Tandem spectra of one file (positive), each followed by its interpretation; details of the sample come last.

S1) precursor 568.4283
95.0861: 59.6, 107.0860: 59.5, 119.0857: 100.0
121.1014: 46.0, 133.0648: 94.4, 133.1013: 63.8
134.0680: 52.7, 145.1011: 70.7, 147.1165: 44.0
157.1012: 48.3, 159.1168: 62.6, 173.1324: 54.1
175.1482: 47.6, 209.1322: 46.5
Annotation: By mass alone: 107.0860 C8H11+, 95.0861 C7H11+. Formula: undetermined. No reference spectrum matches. It comes off at 12.8 min.

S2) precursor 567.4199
69.0708: 24.4 <C5H9+>, 81.0707: 27.8 <C6H9+>, 95.0861: 34.7 <C7H11+>
105.0703: 18.8 <C8H9+>, 107.0859: 28.3 <C8H11+>, 109.1016: 100.0 <C8H13+>
119.0858: 50.5 <C9H11+>, 121.1015: 30.0 <C9H13+>, 133.1012: 25.0 <C10H13+>
145.1011: 36.4, 147.1169: 24.0 <C11H15+>, 157.1010: 27.9
159.1167: 18.8, 197.1325: 20.0
Annotation: Likely formula C40H54O2 ([M+H]+, ion C40H55O2+). Confidence 0.83. It comes off at 13.4 min.
Structure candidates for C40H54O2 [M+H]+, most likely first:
Diatoxanthin, CC(C#CC1=C(C)CC(O)CC1(C)C)=CC=CC(C)=CC=CC=C(C)C=CC=C(C)C=CC1=C(C)CC(O)CC1(C)C 0.11
none of these 0.89

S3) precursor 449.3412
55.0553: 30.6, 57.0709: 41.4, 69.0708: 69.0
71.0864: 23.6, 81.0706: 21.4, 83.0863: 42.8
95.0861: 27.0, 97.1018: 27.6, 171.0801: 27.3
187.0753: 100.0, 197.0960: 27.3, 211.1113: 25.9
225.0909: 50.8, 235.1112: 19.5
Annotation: By mass alone: 97.1018 C7H13+, 95.0861 C7H11+, 83.0863 C6H11+, 81.0706 C6H9+, 71.0864 C5H11+, 69.0708 C5H9+. Formula: undetermined. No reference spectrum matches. It comes off at 12.8 min.

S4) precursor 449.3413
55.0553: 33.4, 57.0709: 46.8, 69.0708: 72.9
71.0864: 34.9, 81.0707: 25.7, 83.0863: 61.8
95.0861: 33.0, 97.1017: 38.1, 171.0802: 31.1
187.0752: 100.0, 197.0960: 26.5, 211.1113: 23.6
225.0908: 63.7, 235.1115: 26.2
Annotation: By mass alone: 97.1017 C7H13+, 95.0861 C7H11+, 83.0863 C6H11+, 81.0707 C6H9+, 71.0864 C5H11+, 69.0708 C5H9+. Formula: undetermined. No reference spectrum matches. It comes off at 13.3 min.

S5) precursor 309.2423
55.0553: 65.9 <C4H7+>, 67.0552: 100.0 <C5H7+>, 69.0708: 50.6 <C5H9+>
71.0864: 38.0 <C5H11+>, 79.0550: 67.1 <C6H7+>, 81.0344: 31.8 <C5H5O+>
81.0707: 87.3 <C6H9+>, 83.0863: 25.6 <C6H11+>, 91.0548: 40.8 <C7H7+>
93.0705: 57.0 <C7H9+>, 95.0862: 35.4 <C7H11+>, 97.1018: 19.7 <C7H13+>
105.0704: 34.0 <C8H9+>, 107.0861: 29.7 <C8H11+>
Annotation: Tentatively the lipid MG 16:2 (C19H34O4, [M+H-H2O]+). Confidence 0.56. It comes off at 12.8 min.

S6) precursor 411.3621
57.0709: 54.0 <C4H9+>, 69.0708: 58.3 <C5H9+>, 71.0864: 40.1 <C5H11+>
81.0707: 100.0 <C6H9+>, 83.0863: 46.1 <C6H11+>, 93.0705: 35.6 <C7H9+>
95.0861: 78.4 <C7H11+>, 97.0653: 36.5 <C6H9O+>, 107.0859: 43.5 <C8H11+>
109.1016: 43.6 <C8H13+>, 135.1168: 38.5 <C10H15+>, 161.0960: 54.1
175.1118: 42.6 <C12H15O+>, 411.3615: 36.9 <C29H47O+ (precursor)>
Annotation: Likely formula C29H46O ([M+H]+, ion C29H47O+). Confidence 0.71. It comes off at 13.2 min.
Structure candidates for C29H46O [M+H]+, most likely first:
Stigmasta-4,6-dien-3-one, CCC(CCC(C)C1CCC2C3C=CC4=CC(=O)CCC4(C)C3CCC12C)C(C)C 0.28
Stigmasta-3,5-dien-7-one, CCC(CCC(C)C1CCC2C3C(=O)C=C4C=CCCC4(C)C3CCC12C)C(C)C 0.08
2,4-Methylene cholesterol, C=C1CC2(C)C(=CCC3C2CCC2(C)C(C(C)CCCC(C)C)CCC32)C(=C)C1O 0.03
none of these 0.61

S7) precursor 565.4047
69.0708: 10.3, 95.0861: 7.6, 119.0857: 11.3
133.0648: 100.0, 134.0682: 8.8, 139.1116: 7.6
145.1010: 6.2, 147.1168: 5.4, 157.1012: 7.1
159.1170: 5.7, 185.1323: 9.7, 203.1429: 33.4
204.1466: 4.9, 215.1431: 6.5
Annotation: By mass alone: 95.0861 C7H11+, 69.0708 C5H9+. Formula: undetermined. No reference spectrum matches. It comes off at 12.9 min.

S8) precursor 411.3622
57.0709: 11.2 <C4H9+>, 69.0708: 12.1 <C5H9+>, 71.0864: 12.0 <C5H11+>
79.0550: 7.5 <C6H7+>, 81.0707: 100.0 <C6H9+>, 85.1018: 7.8 <C6H13+>
93.0705: 12.0 <C7H9+>, 95.0861: 22.4 <C7H11+>, 107.0495: 20.1 <C7H7O+>
107.0860: 12.9 <C8H11+>, 109.1015: 11.0 <C8H13+>, 135.1168: 10.5 <C10H15+>
157.1010: 14.7, 411.3618: 27.4 <C29H47O+ (precursor)>
Annotation: Likely formula C29H46O ([M+H]+, ion C29H47O+). Confidence 0.80. It comes off at 13.4 min.
Structure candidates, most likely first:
Stigmasta-3,5-dien-7-one, CCC(CCC(C)C1CCC2C3C(=O)C=C4C=CCCC4(C)C3CCC12C)C(C)C as [M+H]+ 0.23
CCC(CCC(C)C1CCC2C3C(=O)C=C4CC(O)CCC4(C)C3CCC12C)C(C)C as [M+H-H2O]+ 0.06
Stigmasta-4,6-dien-3-one, CCC(CCC(C)C1CCC2C3C=CC4=CC(=O)CCC4(C)C3CCC12C)C(C)C as [M+H]+ 0.04
none of these 0.67

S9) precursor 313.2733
53.0032: 7.2 <C3HO+>, 55.0553: 23.9 <C4H7+>, 57.0345: 33.5 <C3H5O+>
57.0709: 100.0 <C4H9+>, 67.0552: 22.3 <C5H7+>, 69.0708: 20.4 <C5H9+>
71.0864: 45.4 <C5H11+>, 79.0551: 6.7 <C6H7+>, 81.0706: 27.9 <C6H9+>
83.0862: 14.0 <C6H11+>, 85.1019: 17.4 <C6H13+>, 93.0704: 6.4 <C7H9+>
95.0861: 30.6 <C7H11+>, 109.1016: 9.3 <C8H13+>
Annotation: Probably MG 16:0, C19H38O4, as [M+H-H2O]+. Confidence 0.87. It comes off at 13.4 min.

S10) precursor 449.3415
55.0553: 28.9 <C4H7+>, 57.0709: 48.6 <C4H9+>, 69.0708: 67.2 <C5H9+>
71.0865: 32.1 <C5H11+>, 81.0707: 25.4 <C6H9+>, 83.0863: 50.4 <C6H11+>
95.0862: 29.0 <C7H11+>, 97.1018: 33.4 <C7H13+>, 171.0806: 33.7 <C12H11O+>
187.0753: 100.0, 197.0956: 25.3, 211.0750: 25.3
225.0909: 50.4, 235.1117: 21.8
Annotation: Ion formula C31H45O2+; adduct and structure open. Confidence 0.91. It comes off at 13.2 min.

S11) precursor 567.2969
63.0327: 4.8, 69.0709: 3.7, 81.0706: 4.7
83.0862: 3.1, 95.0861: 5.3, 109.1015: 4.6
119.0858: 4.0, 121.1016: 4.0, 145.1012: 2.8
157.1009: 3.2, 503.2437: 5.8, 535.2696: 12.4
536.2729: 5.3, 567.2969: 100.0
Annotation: By mass alone: 121.1016 C9H13+, 119.0858 C9H11+, 109.1015 C8H13+, 95.0861 C7H11+, 83.0862 C6H11+, 81.0706 C6H9+. Formula: undetermined. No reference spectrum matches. It comes off at 13.2 min.

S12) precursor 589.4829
67.0552: 53.9 <C5H7+>, 81.0707: 84.8 <C6H9+>, 93.0705: 40.9 <C7H9+>
95.0861: 100.0 <C7H11+>, 97.1019: 40.0 <C7H13+>, 107.0859: 43.3 <C8H11+>
109.1016: 64.3 <C8H13+>, 119.0856: 43.2 <C9H11+>, 121.1014: 56.9 <C9H13+>
133.1011: 57.8 <C10H13+>, 135.1172: 41.2 <C10H15+>, 147.1168: 59.3 <C11H15+>
161.1323: 43.2, 277.2167: 42.0
Annotation: Likely formula C37H64O5 ([M+H]+, ion C37H65O5+). Likely class: Glycerolipids. This scan alone may not settle the call. Confidence 0.87. It comes off at 12.8 min.

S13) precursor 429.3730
57.0709: 38.3 <C4H9+>, 69.0707: 53.9 <C5H9+>, 71.0864: 42.0 <C5H11+>
81.0707: 100.0 <C6H9+>, 83.0863: 33.6 <C6H11+>, 95.0862: 88.6 <C7H11+>
107.0859: 34.8 <C8H11+>, 109.1015: 61.1 <C8H13+>, 123.1169: 32.8 <C9H15+>
145.1013: 32.4 <C11H13+>, 157.1013: 36.5 <C12H13+>, 159.1171: 32.7 <C12H15+>
165.0910: 52.5, 175.1116: 38.6
Annotation: Tentatively CCC(CCC(C)C1CCC2C3C(=O)C=C4CC(O)CCC4(C)C3CCC12C)C(C)C or a related isomer (C29H48O2, [M+H]+). Confidence 0.51. It comes off at 12.8 min.
Structure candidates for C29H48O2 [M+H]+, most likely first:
CCC(CCC(C)C1CCC2C3C(=O)C=C4CC(O)CCC4(C)C3CCC12C)C(C)C 0.34
Stigmastane-3,6-dione, CCC(CCC(C)C1CCC2C3CC(=O)C4CC(=O)CCC4(C)C3CCC12C)C(C)C 0.08
CCC(CCC(C)C1CCC2C3C(C=O)=C4CC(O)CCC4(C)C3CCC12C)C(C)C 0.04
CCC(CCC(C)C1CCC2C3C(=O)C(=O)C4CCCCC4(C)C3CCC12C)C(C)C 0.03
none of these 0.51

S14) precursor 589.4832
67.0552: 56.2 <C5H7+>, 69.0708: 38.4 <C5H9+>, 81.0707: 88.8 <C6H9+>
83.0863: 42.0 <C6H11+>, 95.0861: 90.6 <C7H11+>, 107.0859: 38.1 <C8H11+>
109.1015: 62.8 <C8H13+>, 121.1013: 55.1 <C9H13+>, 123.1170: 38.6 <C9H15+>
135.1168: 63.7 <C10H15+>, 149.1323: 39.4, 261.2213: 65.3
311.2580: 100.0, 335.2576: 55.3
Annotation: Ion formula C37H65O5+; adduct and structure open. Confidence 0.95. It comes off at 13.1 min.

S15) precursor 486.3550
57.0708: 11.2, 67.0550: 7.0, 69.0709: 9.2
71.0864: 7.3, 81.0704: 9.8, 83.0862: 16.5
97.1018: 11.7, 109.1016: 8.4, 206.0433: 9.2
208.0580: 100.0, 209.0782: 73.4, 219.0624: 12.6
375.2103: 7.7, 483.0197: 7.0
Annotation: By mass alone: 109.1016 C8H13+, 97.1018 C7H13+, 83.0862 C6H11+, 81.0704 C6H9+, 71.0864 C5H11+, 67.0550 C5H7+. Formula: undetermined. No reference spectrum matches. It comes off at 12.8 min.

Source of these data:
Species: Desmonostoc muscorum
Acquired on: Q Exactive Focus
Study design: Solid-phase extraction fractions of increasing polarity (n-hexane, ethyl acetate, methanol) from the cyanobacterium Desmonostoc muscorum LEGE 12446 were analysed by LC-MS/MS for natural products.
Preparation in this study: SPE fractionation with n-hexane, ethyl acetate and methanol; analysed on a Q Exactive Focus.
Strain: LEGE 12446
Material: cyanobacterial biomass extract
Method: Q Exactive Focus
Dataset: Desmonostoc muscorum LEGE 12446
Keywords: Cyanobacteria, Natural Products
Accession: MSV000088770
